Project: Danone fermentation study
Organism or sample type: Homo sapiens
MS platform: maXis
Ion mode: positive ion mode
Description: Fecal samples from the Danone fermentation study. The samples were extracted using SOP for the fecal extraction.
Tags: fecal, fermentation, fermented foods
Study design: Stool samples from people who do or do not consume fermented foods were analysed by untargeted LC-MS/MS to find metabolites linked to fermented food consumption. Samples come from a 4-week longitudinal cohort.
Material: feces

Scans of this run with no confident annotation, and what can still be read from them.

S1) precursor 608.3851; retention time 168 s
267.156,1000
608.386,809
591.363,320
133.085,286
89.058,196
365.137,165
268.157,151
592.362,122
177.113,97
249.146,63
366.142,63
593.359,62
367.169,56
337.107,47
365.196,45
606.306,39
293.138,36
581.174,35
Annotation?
The ion is C26H58NO14+. A better scan would help confirm this.

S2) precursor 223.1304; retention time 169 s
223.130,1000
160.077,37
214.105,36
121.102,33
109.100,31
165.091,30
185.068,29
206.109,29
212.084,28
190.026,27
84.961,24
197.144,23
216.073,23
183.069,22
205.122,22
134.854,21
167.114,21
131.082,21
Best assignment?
Ion formula probably C11H20NaO3+. A better scan would help confirm this.

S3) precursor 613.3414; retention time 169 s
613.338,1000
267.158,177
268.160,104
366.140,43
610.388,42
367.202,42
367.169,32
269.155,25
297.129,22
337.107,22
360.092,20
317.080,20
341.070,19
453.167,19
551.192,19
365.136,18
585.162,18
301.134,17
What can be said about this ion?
The ion is C26H54NaO14+. Another ion of the same compound would help confirm this.

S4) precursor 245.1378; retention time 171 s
245.138,1000 precursor
189.113,303
125.096,278 C8H13O+
227.127,154 C12H19O4+ (loss of H2O)
97.101,119 C7H13+
171.101,65 C9H15O3+ (loss of C3H6O2)
107.086,63 C8H11+
83.086,55 C6H11+
190.114,46
143.106,42 C8H15O2+
126.099,19
153.088,18
83.049,17 C5H7O+
109.101,16 C8H13+
135.079,15
228.131,14
95.085,14 C7H11+
84.089,10
What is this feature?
The ion is C12H21O5+. Estimated probability 0.99.

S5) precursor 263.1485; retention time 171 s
227.128,1000 C12H19O4+ (loss of 2 H2O)
245.137,964 C12H21O5+ (loss of H2O)
189.113,896 C9H17O4+ (loss of C3H6O2)
125.096,471 C8H13O+
97.100,248 C7H13+
228.131,202
171.102,160 C9H15O3+ (loss of C3H8O3)
83.087,153
246.141,144
107.085,85 C8H11+
81.071,45
135.083,44
126.099,42
190.120,38
153.092,34
97.065,32
209.149,26
172.103,26
What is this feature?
Probably MG 9:1;O2, C12H22O6, as [M+H]+. Estimated probability 0.76.

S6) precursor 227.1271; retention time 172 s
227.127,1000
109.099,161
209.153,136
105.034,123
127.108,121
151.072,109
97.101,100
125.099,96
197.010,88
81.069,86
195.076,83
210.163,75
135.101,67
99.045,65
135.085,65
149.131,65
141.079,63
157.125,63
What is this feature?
The ion is C12H19O4+. A better scan would help confirm this.

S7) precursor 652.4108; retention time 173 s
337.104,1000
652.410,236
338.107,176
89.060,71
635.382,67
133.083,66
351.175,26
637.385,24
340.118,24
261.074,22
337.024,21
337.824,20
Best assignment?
Ion formula probably C28H62NO15+.

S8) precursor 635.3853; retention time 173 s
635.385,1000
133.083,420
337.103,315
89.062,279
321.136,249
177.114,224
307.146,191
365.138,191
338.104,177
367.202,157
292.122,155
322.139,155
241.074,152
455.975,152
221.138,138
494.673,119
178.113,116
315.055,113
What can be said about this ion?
The ion is C28H59O15+. A better scan would help confirm this.

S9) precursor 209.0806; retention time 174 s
209.081,1000 precursor
177.055,494 C10H9O3+ (loss of CH4O)
149.060,353 C9H9O2+ (loss of C2H4O2)
191.069,233 C11H11O3+ (loss of H2O)
153.055,155 C8H9O3+ (loss of C3H4O)
145.027,106
163.040,82 C9H7O3+ (loss of C2H6O)
178.060,79
176.045,77
133.028,74 C8H5O2+ (loss of C3H8O2)
163.077,70
192.072,67
99.042,60
105.034,57 C7H5O+
151.118,55
122.034,50
159.027,50
191.107,50
What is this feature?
Likely formula C11H12O4 ([M+H]+, ion C11H13O4+). A better scan would help confirm this. Estimated probability 0.91.
Possible structures for C11H12O4 [M+H]+ (probability): Sinapaldehyde, COc1cc(C=CC=O)cc(OC)c1O (13%); not listed (87%)

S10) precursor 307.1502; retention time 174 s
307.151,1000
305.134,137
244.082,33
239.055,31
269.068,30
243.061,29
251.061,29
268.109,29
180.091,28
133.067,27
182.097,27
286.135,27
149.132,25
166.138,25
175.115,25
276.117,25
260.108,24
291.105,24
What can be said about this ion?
Ion formula probably C15H24NaO5+. A better scan would help confirm this.

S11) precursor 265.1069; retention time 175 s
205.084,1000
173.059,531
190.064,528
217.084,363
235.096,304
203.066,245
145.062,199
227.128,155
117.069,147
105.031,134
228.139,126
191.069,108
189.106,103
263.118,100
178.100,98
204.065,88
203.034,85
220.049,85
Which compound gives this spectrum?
Ion formula probably C14H17O5+.

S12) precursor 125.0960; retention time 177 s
125.095,1000 precursor
97.099,197
81.070,190 C6H9+ (loss of C2H4O)
79.055,101 C6H7+ (loss of C2H6O)
83.086,82 C6H11+ (loss of C2H2O)
84.044,62
108.073,58
Best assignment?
Likely formula C8H12O ([M+H]+, ion C8H13O+). Estimated probability 0.70.
Possible structures for C8H12O [M+H]+ (probability): 2,6-Octadienal, CC=CCCC=CC=O (15%); 2-cyclohexylideneacetaldehyde, O=CC=C1CCCCC1 (5%); not listed (80%)

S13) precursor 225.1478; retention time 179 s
207.137,1000 C13H19O2+ (loss of H2O)
225.148,597 precursor
99.044,236 C5H7O2+
137.095,225
149.096,117 C10H13O+ (loss of C3H8O2)
189.121,115
121.067,109
123.080,100 C8H11O+
208.139,68
107.083,57
138.099,57
111.062,43
141.130,43
105.036,42
165.090,42 C10H13O2+ (loss of C3H8O)
124.086,40
126.064,40
149.061,40
Best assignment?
Likely formula C13H20O3 ([M+H]+, ion C13H21O3+). Estimated probability 0.83.

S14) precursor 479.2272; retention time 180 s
107.049,1000 C7H7O+
281.153,694 C19H21O2+
187.111,319 C13H15O+
133.064,302 C9H9O+
299.165,250 C19H23O3+
282.157,162
147.080,132 C10H11O+
108.053,108
161.095,86
317.171,68
323.163,67
188.115,63
149.058,60
121.065,59 C8H9O+
134.069,46
407.187,43 C25H27O5+ (loss of H8O4)
365.175,40 C23H25O4+
300.168,39
Which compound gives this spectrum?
[M+H]+ of C25H34O9; a weak lead is OCC1OC(OC(CCc2ccc(O)cc2)CC(O)CCc2ccc(O)cc2)C(O)C(O)C1O or something close to it. Estimated probability 0.52.
Possible structures for C25H34O9 [M+H]+ (probability): OCC1OC(OC(CCc2ccc(O)cc2)CC(O)CCc2ccc(O)cc2)C(O)C(O)C1O (32%); OCC1OC(OC(CCc2ccc(O)cc2)C(O)CCCc2ccc(O)cc2)C(O)C(O)C1O (4%); not listed (64%)

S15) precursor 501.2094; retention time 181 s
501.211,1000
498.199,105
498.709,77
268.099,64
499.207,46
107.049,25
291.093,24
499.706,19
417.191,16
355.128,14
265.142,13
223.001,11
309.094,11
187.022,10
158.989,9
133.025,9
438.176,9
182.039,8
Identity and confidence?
Ion formula probably C25H34NaO9+. A better scan would help confirm this.

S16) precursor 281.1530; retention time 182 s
107.048,1000 C7H7O+
268.097,650
133.064,266 C9H9O+
187.111,254 C13H15O+ (loss of C6H6O)
147.079,194
121.064,172 C8H9O+
158.994,166
161.096,119 C11H13O+
269.110,104
249.037,82
177.004,80
145.064,78 C10H9O+
245.082,78
223.134,76
260.103,76
108.050,74
175.108,72
225.045,72
Which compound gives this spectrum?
Ion formula probably C19H21O2+. Estimated probability 0.70.
Possible structures (probability): 4-[7-(4-hydroxyphenyl)hepta-1,6-dienyl]phenol, Oc1ccc(C=CCCCC=Cc2ccc(O)cc2)cc1 as [M+H]+ (19%); 1,7-bis(4-hydroxyphenyl)-(6E)-6-hepten-3-ol, Oc1ccc(C=CCCC(O)CCc2ccc(O)cc2)cc1 as [M+H-H2O]+ (11%); not listed (70%)

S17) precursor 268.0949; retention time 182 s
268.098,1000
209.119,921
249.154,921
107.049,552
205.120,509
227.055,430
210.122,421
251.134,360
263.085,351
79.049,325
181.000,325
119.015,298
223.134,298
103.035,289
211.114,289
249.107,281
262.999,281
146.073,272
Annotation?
Ion formula probably C16H14NO3+. A better scan would help confirm this.

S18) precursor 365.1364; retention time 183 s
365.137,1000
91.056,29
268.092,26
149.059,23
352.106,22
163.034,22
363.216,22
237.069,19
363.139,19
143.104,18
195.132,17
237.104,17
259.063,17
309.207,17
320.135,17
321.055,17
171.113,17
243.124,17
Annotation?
Ion formula probably C20H22NaO5+. A better scan would help confirm this.

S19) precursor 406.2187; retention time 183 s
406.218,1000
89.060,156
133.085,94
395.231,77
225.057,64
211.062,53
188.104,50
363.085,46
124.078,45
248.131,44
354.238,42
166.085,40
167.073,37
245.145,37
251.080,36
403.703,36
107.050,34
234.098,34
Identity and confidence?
Ion formula probably C20H33NNaO6+. Another ion of the same compound would help confirm this.

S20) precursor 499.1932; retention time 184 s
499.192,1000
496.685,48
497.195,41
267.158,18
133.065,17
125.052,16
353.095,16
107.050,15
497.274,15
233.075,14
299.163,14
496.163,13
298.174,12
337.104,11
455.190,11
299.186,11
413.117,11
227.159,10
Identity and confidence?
Ion formula probably C25H32NaO9+. Another ion of the same compound would help confirm this.

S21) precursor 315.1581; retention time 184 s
149.059,1000 C9H9O2+
107.049,532 C7H7O+
133.065,483 C9H9O+
150.060,107
105.032,95
191.109,87
134.069,55
177.090,45
297.145,33
105.069,23
147.079,21
Which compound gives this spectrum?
Likely formula C19H22O4 ([M+H]+, ion C19H23O4+). A better scan would help confirm this. Estimated probability 0.82.
Possible structures for C19H22O4 [M+H]+ (probability): Oc1ccc2cc1-c1cc(ccc1O)CCC(O)CC(O)CC2 (25%); not listed (75%)

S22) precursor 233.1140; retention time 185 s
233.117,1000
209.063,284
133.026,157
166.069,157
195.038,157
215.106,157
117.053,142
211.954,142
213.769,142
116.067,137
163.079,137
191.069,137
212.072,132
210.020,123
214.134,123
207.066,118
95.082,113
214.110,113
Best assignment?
Ion formula probably C12H18NaO3+. A better scan would help confirm this.

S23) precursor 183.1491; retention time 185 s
156.137,1000 C9H18NO+ (loss of HCN)
183.149,362 precursor
161.099,103
123.079,81
123.037,77
159.967,58
95.014,47
121.059,47
157.135,45
85.066,42
97.063,42
139.030,42
165.078,39
144.006,38
161.974,38
141.955,36
95.048,34
110.971,34
Which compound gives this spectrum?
Likely formula C10H18N2O ([M+H]+, ion C10H19N2O+). Estimated probability 0.77.

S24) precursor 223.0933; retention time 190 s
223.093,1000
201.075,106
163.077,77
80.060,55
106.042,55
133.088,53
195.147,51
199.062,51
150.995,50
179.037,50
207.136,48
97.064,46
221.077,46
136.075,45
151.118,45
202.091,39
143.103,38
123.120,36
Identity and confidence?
Ion formula probably C10H16NaO4+. A better scan would help confirm this.

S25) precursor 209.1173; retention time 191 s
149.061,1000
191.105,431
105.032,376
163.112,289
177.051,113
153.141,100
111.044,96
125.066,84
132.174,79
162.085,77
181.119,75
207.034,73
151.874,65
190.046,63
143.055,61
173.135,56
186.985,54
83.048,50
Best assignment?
The ion is C12H17O3+. A better scan would help confirm this.
